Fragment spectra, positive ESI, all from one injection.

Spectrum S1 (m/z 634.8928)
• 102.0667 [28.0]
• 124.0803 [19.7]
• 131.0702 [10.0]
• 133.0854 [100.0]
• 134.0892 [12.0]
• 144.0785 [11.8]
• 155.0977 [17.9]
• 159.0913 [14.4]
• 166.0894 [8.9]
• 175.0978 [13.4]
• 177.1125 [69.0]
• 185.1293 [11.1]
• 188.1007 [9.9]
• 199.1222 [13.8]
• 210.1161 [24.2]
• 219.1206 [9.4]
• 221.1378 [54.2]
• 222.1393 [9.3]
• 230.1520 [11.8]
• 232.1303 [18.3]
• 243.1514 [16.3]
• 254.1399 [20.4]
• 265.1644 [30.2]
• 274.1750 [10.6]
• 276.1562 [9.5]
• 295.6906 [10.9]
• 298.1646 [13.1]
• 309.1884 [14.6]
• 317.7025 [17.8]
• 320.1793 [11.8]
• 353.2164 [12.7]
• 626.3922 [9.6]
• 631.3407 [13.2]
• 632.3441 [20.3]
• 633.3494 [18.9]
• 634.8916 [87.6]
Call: Low-mass fragments fit 159.0913 C10H11N2+. No formula scored well. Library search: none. Observed at 4.2 min.

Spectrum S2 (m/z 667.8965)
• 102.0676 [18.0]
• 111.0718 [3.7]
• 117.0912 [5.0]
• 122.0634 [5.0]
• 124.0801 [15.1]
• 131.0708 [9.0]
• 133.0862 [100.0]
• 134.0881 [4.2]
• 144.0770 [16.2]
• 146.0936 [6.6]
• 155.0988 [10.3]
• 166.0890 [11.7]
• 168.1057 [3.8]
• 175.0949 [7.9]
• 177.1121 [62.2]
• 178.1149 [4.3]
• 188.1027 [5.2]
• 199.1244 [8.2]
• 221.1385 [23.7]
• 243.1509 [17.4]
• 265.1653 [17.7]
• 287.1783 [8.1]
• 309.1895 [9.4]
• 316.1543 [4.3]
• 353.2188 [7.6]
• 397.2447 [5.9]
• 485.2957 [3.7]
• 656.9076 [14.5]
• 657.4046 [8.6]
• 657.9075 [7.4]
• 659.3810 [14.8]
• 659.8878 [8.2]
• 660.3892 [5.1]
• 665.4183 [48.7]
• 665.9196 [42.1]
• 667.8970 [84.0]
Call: Low-mass fragments fit 133.0862 C6H13O3+, 131.0708 C6H11O3+. No formula scored well. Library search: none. Observed at 4.2 min.

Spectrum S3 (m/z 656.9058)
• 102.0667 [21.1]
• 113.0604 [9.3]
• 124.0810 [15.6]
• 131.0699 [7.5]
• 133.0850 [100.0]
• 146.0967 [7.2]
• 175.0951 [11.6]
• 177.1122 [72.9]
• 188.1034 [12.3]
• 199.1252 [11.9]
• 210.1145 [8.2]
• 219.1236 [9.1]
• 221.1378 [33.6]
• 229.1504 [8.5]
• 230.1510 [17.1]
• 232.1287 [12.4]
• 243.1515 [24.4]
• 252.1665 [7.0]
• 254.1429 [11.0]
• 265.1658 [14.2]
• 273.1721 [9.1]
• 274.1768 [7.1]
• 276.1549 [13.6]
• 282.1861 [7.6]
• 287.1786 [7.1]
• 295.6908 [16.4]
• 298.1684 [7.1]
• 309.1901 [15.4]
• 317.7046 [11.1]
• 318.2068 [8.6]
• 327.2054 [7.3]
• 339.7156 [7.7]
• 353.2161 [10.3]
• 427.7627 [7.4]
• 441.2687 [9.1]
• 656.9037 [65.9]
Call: Low-mass fragments fit 146.0967 C10H12N+, 113.0604 C6H9O2+. No formula scored well. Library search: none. Observed at 4.2 min.

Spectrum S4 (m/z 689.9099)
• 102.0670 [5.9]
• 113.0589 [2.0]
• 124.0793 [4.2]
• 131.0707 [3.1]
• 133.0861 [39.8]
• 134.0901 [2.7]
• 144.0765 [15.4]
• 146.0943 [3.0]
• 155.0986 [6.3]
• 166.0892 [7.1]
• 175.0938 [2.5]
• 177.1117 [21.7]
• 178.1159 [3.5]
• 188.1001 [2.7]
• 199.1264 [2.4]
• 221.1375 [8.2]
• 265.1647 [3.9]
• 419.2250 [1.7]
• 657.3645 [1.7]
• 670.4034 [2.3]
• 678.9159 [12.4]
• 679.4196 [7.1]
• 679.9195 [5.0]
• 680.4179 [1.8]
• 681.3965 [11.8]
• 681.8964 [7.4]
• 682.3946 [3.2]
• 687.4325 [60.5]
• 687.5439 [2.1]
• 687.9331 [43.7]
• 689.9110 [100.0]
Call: Low-mass fragments fit 133.0861 C6H13O3+, 131.0707 C6H11O3+. No formula scored well. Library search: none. Observed at 4.2 min.

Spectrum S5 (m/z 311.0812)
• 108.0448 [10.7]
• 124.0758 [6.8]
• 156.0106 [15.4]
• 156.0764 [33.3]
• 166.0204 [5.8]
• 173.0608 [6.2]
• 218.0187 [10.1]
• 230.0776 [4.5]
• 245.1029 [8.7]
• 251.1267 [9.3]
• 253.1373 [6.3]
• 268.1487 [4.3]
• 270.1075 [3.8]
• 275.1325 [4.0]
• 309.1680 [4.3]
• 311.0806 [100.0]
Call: Fragments: 156.0764 C6H10N3O2+, 156.0106 C6H6NO2S+, 108.0448 C6H6NO+. Likely Sulfadimethoxine, COc1cc(NS(=O)(=O)c2ccc(N)cc2)nc(OC)n1 or a close isomer (C12H14N4O4S, [M+H]+). Likely class: Benzene and substituted derivatives. Observed at 4.3 min.
Chance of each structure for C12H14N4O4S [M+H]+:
Sulfadimethoxine, COc1cc(NS(=O)(=O)c2ccc(N)cc2)nc(OC)n1: 0.34
sulphamoprine, COc1cc(OC)nc(NS(=O)(=O)c2ccc(N)cc2)n1: 0.09
Sulfadoxine, COc1ncnc(NS(=O)(=O)c2ccc(N)cc2)c1OC: 0.06
COc1cc(NS(=O)(=O)c2ccc(N)cc2)nc(CO)n1 (in silico): 0.04
other: 0.47

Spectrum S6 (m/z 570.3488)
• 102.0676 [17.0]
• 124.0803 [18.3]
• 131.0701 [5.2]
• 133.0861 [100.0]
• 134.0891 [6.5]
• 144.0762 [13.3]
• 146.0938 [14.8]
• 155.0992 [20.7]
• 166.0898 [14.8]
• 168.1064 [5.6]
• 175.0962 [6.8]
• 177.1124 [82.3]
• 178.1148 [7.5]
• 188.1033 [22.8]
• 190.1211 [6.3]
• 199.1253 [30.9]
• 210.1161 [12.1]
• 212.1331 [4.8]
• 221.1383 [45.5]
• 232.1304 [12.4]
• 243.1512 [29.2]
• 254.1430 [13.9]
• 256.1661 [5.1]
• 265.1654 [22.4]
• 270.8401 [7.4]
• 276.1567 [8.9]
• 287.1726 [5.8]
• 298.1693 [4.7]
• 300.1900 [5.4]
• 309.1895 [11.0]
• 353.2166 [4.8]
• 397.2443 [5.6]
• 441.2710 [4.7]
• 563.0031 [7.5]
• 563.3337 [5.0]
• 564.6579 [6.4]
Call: Low-mass fragments fit 144.0762 C5H10N3O2+, 133.0861 C6H13O3+. No formula scored well. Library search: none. Observed at 4.4 min.

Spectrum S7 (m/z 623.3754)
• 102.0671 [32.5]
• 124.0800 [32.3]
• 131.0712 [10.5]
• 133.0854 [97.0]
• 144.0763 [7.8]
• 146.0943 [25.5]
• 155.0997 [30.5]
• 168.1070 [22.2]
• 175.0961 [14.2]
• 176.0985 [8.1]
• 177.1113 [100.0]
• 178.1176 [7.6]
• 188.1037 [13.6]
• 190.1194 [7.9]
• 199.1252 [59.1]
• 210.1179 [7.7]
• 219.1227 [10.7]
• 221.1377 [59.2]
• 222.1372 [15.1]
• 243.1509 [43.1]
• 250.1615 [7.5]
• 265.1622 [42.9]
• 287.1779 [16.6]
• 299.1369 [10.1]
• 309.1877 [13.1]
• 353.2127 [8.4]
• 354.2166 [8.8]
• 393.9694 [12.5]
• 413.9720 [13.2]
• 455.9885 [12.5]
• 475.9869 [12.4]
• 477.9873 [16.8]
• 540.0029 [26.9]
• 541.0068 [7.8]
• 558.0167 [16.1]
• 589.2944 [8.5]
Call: Low-mass fragments fit 144.0763 C5H10N3O2+, 131.0712 C6H11O3+. No formula scored well. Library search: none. Observed at 4.5 min.

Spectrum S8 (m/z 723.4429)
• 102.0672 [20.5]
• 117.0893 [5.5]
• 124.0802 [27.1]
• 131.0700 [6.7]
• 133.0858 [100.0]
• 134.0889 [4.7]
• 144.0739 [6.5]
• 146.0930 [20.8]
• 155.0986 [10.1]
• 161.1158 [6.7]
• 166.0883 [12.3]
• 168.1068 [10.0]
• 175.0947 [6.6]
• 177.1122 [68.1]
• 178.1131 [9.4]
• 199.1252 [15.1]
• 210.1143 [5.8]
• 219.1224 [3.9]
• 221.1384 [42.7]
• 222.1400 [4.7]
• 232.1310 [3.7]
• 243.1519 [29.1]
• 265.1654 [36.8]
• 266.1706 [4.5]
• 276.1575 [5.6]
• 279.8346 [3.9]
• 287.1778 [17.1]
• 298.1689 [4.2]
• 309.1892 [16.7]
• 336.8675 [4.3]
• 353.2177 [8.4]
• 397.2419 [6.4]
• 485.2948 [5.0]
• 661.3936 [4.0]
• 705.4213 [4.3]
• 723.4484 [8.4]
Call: Fragment formulas: 177.1122 C8H17O4+, 133.0858 C6H13O3+. Tentatively HO-PEG16-OH, OCCOCCOCCOCCOCCOCCOCCOCCOCCOCCOCCOCCOCCOCCOCCOCCO (C32H66O17, [M+H]+). Observed at 4.5 min.
Chance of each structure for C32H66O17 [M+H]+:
HO-PEG16-OH, OCCOCCOCCOCCOCCOCCOCCOCCOCCOCCOCCOCCOCCOCCOCCOCCO: 0.68
other: 0.32

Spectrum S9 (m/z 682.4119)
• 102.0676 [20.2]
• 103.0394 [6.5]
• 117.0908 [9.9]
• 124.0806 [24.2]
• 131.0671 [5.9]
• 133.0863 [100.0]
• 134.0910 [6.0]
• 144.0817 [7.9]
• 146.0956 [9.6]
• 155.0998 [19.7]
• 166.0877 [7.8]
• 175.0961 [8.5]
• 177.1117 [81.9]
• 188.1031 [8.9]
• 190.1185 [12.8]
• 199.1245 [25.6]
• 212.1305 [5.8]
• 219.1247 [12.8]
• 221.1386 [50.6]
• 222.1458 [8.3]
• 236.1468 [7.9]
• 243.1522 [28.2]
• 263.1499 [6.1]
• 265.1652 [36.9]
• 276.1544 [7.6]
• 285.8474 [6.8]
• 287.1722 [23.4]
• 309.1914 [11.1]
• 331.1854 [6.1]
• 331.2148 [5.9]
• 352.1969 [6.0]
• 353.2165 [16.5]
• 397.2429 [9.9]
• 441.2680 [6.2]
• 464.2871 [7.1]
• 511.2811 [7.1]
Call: Low-mass fragments fit 146.0956 C10H12N+, 144.0817 C10H10N+, 133.0863 C6H13O3+, 103.0394 C4H7O3+. No formula scored well. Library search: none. Observed at 4.5 min.

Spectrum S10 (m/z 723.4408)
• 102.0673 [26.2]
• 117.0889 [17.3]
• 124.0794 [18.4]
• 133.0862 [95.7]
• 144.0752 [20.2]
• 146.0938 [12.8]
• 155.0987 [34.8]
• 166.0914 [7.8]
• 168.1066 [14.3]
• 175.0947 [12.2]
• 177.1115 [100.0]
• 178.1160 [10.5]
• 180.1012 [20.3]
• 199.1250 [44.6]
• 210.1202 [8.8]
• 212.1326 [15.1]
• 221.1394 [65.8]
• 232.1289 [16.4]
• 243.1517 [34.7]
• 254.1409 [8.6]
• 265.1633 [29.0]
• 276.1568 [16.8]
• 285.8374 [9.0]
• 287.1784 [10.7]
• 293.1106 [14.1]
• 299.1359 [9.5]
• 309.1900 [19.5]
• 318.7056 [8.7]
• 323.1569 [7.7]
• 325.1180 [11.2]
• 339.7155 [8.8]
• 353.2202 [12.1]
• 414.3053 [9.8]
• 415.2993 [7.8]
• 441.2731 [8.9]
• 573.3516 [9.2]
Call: Main product ions: 221.1394 C10H21O5+, 177.1115 C8H17O4+, 133.0862 C6H13O3+. Tentatively HO-PEG16-OH, OCCOCCOCCOCCOCCOCCOCCOCCOCCOCCOCCOCCOCCOCCOCCOCCO (C32H66O17, [M+H]+). Observed at 4.5 min.
Chance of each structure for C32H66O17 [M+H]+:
HO-PEG16-OH, OCCOCCOCCOCCOCCOCCOCCOCCOCCOCCOCCOCCOCCOCCOCCOCCO: 0.66
other: 0.34

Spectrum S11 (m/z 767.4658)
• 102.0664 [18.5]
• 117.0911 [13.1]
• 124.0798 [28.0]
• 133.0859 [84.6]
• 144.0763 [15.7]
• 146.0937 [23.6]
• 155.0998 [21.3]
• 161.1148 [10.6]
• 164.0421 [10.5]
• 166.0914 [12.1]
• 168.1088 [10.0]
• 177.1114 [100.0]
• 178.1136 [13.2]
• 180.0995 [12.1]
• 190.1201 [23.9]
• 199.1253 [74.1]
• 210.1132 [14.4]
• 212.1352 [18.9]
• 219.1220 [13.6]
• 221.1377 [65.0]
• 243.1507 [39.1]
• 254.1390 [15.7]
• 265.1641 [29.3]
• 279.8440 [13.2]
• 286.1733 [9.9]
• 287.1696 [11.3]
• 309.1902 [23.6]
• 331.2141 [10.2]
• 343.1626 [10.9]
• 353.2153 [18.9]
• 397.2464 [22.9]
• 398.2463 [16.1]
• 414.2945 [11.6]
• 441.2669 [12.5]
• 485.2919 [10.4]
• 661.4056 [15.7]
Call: Fragment formulas: 353.2153 C16H33O8+, 309.1902 C14H29O7+, 265.1641 C12H25O6+, 221.1377 C10H21O5+, 177.1114 C8H17O4+, 133.0859 C6H13O3+. Tentatively HO-PEG17-OH, OCCOCCOCCOCCOCCOCCOCCOCCOCCOCCOCCOCCOCCOCCOCCOCCOCCO (C34H70O18, [M+H]+). Likely class: Organooxygen compounds. Observed at 4.6 min.
Chance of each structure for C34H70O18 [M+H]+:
HO-PEG17-OH, OCCOCCOCCOCCOCCOCCOCCOCCOCCOCCOCCOCCOCCOCCOCCOCCOCCO: 0.67
other: 0.33

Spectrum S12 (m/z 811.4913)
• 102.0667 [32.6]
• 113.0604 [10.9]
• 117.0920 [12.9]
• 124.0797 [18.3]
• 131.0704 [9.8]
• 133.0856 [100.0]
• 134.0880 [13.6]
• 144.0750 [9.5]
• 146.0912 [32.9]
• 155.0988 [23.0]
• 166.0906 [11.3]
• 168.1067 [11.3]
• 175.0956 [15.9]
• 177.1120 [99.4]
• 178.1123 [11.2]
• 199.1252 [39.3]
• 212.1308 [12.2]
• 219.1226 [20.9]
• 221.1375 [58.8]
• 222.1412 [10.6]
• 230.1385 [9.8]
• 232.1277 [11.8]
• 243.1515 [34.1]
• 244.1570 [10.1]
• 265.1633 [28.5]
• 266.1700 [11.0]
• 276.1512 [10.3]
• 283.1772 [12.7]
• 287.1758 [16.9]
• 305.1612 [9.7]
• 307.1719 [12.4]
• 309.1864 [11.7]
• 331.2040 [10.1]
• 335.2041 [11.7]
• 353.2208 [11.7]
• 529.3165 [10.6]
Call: Fragments: 265.1633 C12H25O6+, 221.1375 C10H21O5+, 219.1226 C10H19O5+, 177.1120 C8H17O4+, 175.0956 C8H15O4+, 133.0856 C6H13O3+. C36H75O19+; most likely C36H74O19 as [M+H]+. No structure assigned. Observed at 4.6 min.
Chance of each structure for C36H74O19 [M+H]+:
OCCOCCOCCOCCOCCOCCOCCOCCOCCOCCOCCOCCOCCOCCOCCOCCOCCOCCO: 0.47
other: 0.53

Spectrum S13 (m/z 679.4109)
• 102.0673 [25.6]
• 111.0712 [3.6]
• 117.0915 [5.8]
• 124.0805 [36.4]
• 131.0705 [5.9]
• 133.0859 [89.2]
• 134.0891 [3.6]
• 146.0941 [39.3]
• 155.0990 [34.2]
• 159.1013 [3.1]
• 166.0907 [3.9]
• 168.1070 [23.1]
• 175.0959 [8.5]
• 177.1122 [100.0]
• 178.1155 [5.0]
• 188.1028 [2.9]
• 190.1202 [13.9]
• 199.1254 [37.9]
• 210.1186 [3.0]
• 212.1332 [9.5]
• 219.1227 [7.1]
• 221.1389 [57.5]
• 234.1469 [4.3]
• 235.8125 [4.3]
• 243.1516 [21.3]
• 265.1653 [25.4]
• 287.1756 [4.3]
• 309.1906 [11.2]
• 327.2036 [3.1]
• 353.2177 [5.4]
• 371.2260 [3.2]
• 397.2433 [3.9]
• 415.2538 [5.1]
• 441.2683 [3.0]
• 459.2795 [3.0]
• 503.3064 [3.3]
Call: Fragments: 221.1389 C10H21O5+, 177.1122 C8H17O4+, 133.0859 C6H13O3+. Tentatively HO-PEG15-OH, OCCOCCOCCOCCOCCOCCOCCOCCOCCOCCOCCOCCOCCOCCOCCO (C30H62O16, [M+H]+). Likely class: Organooxygen compounds. Observed at 4.7 min.
Chance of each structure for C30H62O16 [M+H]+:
HO-PEG15-OH, OCCOCCOCCOCCOCCOCCOCCOCCOCCOCCOCCOCCOCCOCCOCCO: 0.60
other: 0.40

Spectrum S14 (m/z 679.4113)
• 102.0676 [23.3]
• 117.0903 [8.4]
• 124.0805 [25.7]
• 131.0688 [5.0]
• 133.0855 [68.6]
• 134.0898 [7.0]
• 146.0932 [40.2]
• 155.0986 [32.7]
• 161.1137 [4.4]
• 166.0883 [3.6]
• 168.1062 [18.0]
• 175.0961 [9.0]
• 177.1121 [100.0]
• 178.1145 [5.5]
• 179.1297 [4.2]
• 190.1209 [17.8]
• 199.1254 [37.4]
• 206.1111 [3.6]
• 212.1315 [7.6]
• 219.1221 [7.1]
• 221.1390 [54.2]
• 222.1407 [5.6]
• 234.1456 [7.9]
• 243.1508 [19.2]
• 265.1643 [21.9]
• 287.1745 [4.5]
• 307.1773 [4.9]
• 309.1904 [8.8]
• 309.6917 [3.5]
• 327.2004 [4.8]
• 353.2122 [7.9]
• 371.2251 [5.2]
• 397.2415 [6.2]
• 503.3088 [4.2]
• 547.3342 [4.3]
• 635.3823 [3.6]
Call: Main product ions: 265.1643 C12H25O6+, 221.1390 C10H21O5+, 177.1121 C8H17O4+, 133.0855 C6H13O3+. Tentatively HO-PEG15-OH, OCCOCCOCCOCCOCCOCCOCCOCCOCCOCCOCCOCCOCCOCCOCCO (C30H62O16, [M+H]+). Likely class: Organooxygen compounds. Observed at 4.7 min.
Chance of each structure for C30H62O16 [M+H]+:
HO-PEG15-OH, OCCOCCOCCOCCOCCOCCOCCOCCOCCOCCOCCOCCOCCOCCOCCO: 0.59
other: 0.41

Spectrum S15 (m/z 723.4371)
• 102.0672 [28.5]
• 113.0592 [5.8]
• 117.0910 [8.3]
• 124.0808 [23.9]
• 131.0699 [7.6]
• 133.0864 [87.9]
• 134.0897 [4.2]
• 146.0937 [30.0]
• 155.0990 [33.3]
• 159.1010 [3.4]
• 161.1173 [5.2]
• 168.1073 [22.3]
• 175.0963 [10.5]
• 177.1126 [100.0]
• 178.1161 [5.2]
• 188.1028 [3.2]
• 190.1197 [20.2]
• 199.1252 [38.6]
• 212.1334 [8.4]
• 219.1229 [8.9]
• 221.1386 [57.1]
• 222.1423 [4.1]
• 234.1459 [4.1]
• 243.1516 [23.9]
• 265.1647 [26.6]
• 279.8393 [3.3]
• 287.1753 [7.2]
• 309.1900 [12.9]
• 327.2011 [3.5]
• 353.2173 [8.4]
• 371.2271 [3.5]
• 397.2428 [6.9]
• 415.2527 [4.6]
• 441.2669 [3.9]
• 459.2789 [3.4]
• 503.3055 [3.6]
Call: Fragments: 265.1647 C12H25O6+, 221.1386 C10H21O5+, 177.1126 C8H17O4+, 133.0864 C6H13O3+. Tentatively HO-PEG16-OH, OCCOCCOCCOCCOCCOCCOCCOCCOCCOCCOCCOCCOCCOCCOCCOCCO (C32H66O17, [M+H]+). Observed at 4.7 min.
Chance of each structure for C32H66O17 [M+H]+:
HO-PEG16-OH, OCCOCCOCCOCCOCCOCCOCCOCCOCCOCCOCCOCCOCCOCCOCCOCCO: 0.68
other: 0.32

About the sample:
Organism: Homo sapiens
Instrument: maXis
Study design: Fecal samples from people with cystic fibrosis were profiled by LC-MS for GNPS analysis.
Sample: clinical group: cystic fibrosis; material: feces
Data set: CF Fecal study
Keywords: cystic fibrosis, fecal
Accession: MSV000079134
